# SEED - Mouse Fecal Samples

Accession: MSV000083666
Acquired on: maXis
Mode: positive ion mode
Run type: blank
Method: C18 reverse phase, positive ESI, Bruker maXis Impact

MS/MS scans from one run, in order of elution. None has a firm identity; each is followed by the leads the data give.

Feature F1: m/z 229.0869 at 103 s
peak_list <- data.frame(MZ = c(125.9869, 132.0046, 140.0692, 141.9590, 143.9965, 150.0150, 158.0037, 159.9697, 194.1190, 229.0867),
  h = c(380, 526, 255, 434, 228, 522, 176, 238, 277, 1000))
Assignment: Tentative composition C14H13O3+. This scan alone may not settle the call. Some main peaks are unassigned, so the spectrum may be mixed.

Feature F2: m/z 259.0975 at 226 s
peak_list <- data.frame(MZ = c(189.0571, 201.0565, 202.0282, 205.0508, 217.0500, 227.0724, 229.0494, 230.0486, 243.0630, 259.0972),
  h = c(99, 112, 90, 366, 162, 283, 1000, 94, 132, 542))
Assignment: Ion C15H15O4+, likely [M+H]+ of C15H14O4; structure open. This scan alone may not settle the call.
Peaks: 205.0508 C11H9O4+ loss of C4H6; 217.0500 C12H9O4+ loss of C3H6; 229.0494 C13H9O4+ loss of C2H6; 243.0630 C14H11O4+ loss of CH4; 259.0972 C15H15O4+ precursor
Candidates for C15H14O4 [M+H]+, with the chance of each: Apigeniflavan, Oc1ccc(C2CCc3c(O)cc(O)cc3O2)cc1, p=0.07; 3-(4-hydroxyphenyl)-3,4-dihydro-2H-1-benzopyran-6,7-diol, Oc1ccc(C2COc3cc(O)c(O)cc3C2)cc1, p=0.05; not listed, p=0.88

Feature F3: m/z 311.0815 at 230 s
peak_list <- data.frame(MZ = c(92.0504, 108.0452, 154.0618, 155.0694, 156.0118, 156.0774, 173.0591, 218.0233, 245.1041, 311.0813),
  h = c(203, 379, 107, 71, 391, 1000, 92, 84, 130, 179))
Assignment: Likely Sulfadimethoxine, COc1cc(NS(=O)(=O)c2ccc(N)cc2)nc(OC)n1 (C12H14N4O4S, [M+H]+). Class: Benzene and substituted derivatives.
Peaks: 92.0504 C6H6N+; 108.0452 C6H6NO+; 155.0694 C8H11O3+ loss of C4H4N4OS; 156.0118 C6H6NO2S+ loss of C6H9N3O2; 218.0233 C6H8N3O4S+ loss of C6H7N; 245.1041 C12H13N4O2+ loss of H2O2S; 311.0813 C12H15N4O4S+ precursor
Candidates for C12H14N4O4S [M+H]+, with the chance of each: Sulfadimethoxine, COc1cc(NS(=O)(=O)c2ccc(N)cc2)nc(OC)n1, p=0.79; sulphamoprine, COc1cc(OC)nc(NS(=O)(=O)c2ccc(N)cc2)n1, p=0.09; Sulfadoxine, COc1ncnc(NS(=O)(=O)c2ccc(N)cc2)c1OC, p=0.05; not listed, p=0.07

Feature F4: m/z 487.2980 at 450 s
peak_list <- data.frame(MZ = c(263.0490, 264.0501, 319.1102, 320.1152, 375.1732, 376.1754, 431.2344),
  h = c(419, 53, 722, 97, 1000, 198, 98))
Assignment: [M+H]+ of C29H43O4P; best candidate, uncertain: CC(C)(C)c1cc2c(c(C(C)(C)C)c1)OP(=O)(O)Oc1c(cc(C(C)(C)C)cc1C(C)(C)C)C2. Class: Organic phosphoric acids and derivatives.
Peaks: 319.1102 C17H20O4P+ loss of C12H24; 375.1732 C21H28O4P+ loss of C8H16; 431.2344 C25H36O4P+ loss of C4H8
Candidates for C29H43O4P [M+H]+, with the chance of each: CC(C)(C)c1cc2c(c(C(C)(C)C)c1)OP(=O)(O)Oc1c(cc(C(C)(C)C)cc1C(C)(C)C)C2, p=0.58; not listed, p=0.42

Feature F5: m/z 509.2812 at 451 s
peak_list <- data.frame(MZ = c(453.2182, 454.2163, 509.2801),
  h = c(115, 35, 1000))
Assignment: [M+Na]+ of C29H43O4P; best candidate, uncertain: CC(C)(C)c1cc2c(c(C(C)(C)C)c1)OP(=O)(O)Oc1c(cc(C(C)(C)C)cc1C(C)(C)C)C2. This ion alone may not settle the call.
Peaks: 453.2182 C25H35NaO4P+ loss of C4H8; 509.2801 C29H43NaO4P+ precursor

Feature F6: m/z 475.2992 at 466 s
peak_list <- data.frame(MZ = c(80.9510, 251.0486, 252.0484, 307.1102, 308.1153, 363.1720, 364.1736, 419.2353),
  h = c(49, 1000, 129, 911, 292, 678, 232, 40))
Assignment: Ion C28H44O4P+, likely [M+H]+ of C28H43O4P; structure open.

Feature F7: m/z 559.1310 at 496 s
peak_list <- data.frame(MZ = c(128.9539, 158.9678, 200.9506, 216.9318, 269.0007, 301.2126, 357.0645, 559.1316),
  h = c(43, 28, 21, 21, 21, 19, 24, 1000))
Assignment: Reads as siloxane background ion. This scan alone may not settle the call.

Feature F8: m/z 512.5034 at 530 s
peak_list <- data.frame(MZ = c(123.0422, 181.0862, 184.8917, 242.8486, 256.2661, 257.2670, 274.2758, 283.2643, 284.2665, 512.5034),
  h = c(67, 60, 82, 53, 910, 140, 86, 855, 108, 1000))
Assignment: Composition C32H66NO3+; not identified further. This scan alone may not settle the call.

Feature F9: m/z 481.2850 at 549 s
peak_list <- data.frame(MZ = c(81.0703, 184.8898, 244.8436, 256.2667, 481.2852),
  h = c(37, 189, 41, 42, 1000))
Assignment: Composition C28H43NaO3P+; not identified further. This ion alone may not settle the call.

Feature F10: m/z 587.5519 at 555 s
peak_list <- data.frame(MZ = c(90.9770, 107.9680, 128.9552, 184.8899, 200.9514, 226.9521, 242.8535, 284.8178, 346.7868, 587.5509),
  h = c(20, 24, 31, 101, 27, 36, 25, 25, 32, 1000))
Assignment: Composition C36H72N2NaO2+; not identified further. This ion alone may not settle the call.

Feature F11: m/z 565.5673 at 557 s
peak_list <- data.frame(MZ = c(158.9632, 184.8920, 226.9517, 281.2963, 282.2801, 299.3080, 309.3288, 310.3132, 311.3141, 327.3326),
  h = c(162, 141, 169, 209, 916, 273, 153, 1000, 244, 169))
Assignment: Tentative composition C36H73N2O2+. This spectrum alone may not be enough to confirm it.

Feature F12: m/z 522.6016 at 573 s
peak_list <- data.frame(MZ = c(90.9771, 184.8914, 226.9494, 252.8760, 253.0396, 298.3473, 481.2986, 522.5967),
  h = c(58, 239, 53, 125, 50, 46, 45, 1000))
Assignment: Reads as inorganic or metal-containing ion.

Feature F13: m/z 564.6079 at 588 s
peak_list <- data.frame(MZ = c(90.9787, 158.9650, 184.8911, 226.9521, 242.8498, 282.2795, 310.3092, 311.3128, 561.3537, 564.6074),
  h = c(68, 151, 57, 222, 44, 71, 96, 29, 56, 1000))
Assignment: Reads as inorganic or metal-containing ion.

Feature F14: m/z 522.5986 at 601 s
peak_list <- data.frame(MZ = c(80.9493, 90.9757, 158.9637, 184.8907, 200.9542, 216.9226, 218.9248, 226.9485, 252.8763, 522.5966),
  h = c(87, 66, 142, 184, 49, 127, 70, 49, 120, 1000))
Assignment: Reads as inorganic or metal-containing ion.

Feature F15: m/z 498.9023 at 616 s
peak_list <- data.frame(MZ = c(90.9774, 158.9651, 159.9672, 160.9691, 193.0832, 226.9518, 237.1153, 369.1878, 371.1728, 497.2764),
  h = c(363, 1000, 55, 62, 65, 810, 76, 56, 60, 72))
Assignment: Likely salt cluster ion: C7H3O10F6Na6+.

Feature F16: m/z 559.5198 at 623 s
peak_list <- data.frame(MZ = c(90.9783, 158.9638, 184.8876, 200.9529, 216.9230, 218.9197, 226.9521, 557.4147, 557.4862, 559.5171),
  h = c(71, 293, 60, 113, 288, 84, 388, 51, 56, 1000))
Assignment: Reads as inorganic or metal-containing ion.

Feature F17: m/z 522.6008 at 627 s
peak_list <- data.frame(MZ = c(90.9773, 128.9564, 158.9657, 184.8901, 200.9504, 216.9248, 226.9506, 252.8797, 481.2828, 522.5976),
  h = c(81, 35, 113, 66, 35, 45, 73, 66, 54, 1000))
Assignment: Reads as inorganic or metal-containing ion.

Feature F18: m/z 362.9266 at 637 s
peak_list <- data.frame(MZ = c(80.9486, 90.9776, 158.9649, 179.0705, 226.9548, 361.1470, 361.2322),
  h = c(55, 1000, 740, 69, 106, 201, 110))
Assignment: Reads as inorganic or metal-containing ion.

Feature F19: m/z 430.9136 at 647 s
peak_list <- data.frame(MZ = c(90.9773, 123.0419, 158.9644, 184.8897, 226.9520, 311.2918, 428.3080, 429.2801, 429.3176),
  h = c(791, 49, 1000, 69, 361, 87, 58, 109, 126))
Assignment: Likely salt cluster ion: C6H6O12Na7+.

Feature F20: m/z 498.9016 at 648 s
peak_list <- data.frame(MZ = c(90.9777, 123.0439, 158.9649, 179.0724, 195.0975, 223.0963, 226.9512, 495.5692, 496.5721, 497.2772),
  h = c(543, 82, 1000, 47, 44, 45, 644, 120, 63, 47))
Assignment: Likely salt cluster ion: C7H3O10F6Na6+.

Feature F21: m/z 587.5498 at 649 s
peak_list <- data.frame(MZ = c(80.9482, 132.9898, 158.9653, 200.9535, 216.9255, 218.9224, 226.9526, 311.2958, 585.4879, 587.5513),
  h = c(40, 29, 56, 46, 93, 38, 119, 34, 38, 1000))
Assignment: Reads as inorganic or metal-containing ion.

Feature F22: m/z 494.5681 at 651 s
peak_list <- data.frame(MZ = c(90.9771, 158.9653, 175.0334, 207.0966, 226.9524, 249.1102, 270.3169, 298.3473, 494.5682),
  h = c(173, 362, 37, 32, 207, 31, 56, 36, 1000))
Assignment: Reads as inorganic or metal-containing ion. This scan alone may not settle the call.

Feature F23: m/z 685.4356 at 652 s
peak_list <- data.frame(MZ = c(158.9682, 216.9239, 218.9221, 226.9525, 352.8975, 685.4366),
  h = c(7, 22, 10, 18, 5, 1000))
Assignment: Composition C42H63NaO4P+; not identified further. This ion alone may not settle the call.

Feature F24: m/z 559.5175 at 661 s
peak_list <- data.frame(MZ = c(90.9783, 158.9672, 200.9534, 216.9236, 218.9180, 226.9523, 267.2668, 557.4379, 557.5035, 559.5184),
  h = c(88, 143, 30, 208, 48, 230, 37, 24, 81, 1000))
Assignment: Reads as inorganic or metal-containing ion.

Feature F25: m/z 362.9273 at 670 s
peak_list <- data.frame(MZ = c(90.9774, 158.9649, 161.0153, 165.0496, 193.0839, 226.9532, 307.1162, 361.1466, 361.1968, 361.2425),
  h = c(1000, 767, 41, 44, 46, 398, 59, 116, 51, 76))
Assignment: Reads as inorganic or metal-containing ion.

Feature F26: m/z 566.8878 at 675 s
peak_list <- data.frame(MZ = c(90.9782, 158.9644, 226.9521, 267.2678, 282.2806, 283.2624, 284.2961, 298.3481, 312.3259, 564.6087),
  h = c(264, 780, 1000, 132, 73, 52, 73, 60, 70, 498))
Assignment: Reads as inorganic or metal-containing ion.

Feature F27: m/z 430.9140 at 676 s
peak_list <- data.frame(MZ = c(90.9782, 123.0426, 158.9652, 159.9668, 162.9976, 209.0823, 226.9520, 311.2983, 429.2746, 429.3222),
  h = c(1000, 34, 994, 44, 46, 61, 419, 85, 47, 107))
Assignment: Reads as inorganic or metal-containing ion.

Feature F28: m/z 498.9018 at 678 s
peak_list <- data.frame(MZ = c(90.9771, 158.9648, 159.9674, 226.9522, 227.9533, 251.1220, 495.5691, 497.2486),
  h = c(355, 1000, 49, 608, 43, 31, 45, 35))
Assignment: Likely salt cluster ion: C7H3O10F6Na6+.

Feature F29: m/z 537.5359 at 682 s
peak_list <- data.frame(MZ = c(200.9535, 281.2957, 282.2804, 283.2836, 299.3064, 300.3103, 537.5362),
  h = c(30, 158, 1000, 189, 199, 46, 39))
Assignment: Tentatively N-[2-(hexadecanoylamino)ethyl]hexadecanamide, CCCCCCCCCCCCCCCC(=O)NCCNC(=O)CCCCCCCCCCCCCCC or a related isomer (C34H68N2O2, [M+H]+). Class: Fatty Acyls.
Peaks: 281.2957 C18H37N2+; 282.2804 C18H36NO+; 299.3064 C18H39N2O+; 537.5362 C34H69N2O2+ precursor
Candidates for C34H68N2O2 [M+H]+, with the chance of each: N-[2-(hexadecanoylamino)ethyl]hexadecanamide, CCCCCCCCCCCCCCCC(=O)NCCNC(=O)CCCCCCCCCCCCCCC, p=0.68; not listed, p=0.32

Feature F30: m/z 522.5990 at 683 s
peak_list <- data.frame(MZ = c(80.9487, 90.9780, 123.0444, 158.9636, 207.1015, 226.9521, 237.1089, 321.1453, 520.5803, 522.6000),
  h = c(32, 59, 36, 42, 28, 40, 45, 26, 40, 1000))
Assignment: Tentative composition C36H76N+. This scan alone may not settle the call.

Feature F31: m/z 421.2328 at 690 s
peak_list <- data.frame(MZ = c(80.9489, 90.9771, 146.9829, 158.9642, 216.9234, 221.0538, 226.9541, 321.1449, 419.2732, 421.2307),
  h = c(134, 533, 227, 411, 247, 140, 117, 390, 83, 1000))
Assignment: Likely Tri(butoxyethyl)phosphate, CCCCOCCOP(=O)(OCCOCCCC)OCCOCCCC (C18H39O7P, [M+Na]+). Class: Organic phosphoric acids and derivatives.
Peaks: 221.0538 C6H15NaO5P+; 321.1449 C12H27NaO6P+ loss of C6H12O; 421.2307 C18H39NaO7P+ precursor
Candidates for C18H39O7P [M+Na]+, with the chance of each: Tri(butoxyethyl)phosphate, CCCCOCCOP(=O)(OCCOCCCC)OCCOCCCC, p=0.85; not listed, p=0.15

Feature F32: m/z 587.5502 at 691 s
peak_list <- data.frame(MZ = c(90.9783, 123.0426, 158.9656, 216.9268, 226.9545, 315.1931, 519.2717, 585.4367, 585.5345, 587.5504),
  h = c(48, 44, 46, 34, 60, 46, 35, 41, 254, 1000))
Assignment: Reads as inorganic or metal-containing ion.

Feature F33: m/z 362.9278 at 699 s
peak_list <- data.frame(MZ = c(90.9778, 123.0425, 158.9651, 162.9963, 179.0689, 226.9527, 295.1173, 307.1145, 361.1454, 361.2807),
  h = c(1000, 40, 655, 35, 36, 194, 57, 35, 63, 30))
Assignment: Reads as inorganic or metal-containing ion.

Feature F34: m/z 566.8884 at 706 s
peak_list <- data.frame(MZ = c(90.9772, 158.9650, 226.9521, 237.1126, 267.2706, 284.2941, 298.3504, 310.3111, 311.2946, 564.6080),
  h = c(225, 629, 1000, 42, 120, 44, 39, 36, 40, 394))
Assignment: Reads as inorganic or metal-containing ion.
